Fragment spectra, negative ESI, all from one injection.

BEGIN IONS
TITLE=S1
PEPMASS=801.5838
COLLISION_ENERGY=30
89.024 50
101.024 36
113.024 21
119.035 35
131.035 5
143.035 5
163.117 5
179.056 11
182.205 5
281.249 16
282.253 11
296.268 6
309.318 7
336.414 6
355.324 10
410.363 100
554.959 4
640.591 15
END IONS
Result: Best ion formula, uncertain: C44H83NO9P-. Likely class: Glycerophospholipids. The selected precursor is its M+1 isotope peak. Confidence 0.87. It comes off at 15.5 min.

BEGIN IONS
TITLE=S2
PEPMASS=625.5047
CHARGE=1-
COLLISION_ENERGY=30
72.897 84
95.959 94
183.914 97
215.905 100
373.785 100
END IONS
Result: Likely inorganic or metal-containing ion. Confidence 0.65. It comes off at 15.6 min.

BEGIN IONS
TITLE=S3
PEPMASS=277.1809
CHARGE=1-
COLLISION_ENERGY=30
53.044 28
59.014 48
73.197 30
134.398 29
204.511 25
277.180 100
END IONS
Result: Best ion formula, uncertain: C17H25O3-. This scan alone may not settle the call. The spectrum may be mixed. It comes off at 15.6 min.

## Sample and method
Organism or sample type: Caenorhabditis elegans
Mass spectrometer: Thermo Orbitrap ID-X Tribrid
Medium: NGM plates with OP50, 51 mM NaCl
Material: whole worms (day 1 adults)
Time: day 1 adult
Method: negative mode lipidomics, C18
Genotype: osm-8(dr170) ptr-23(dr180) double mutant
This injection: sample source: C.Elegans tissue
Title: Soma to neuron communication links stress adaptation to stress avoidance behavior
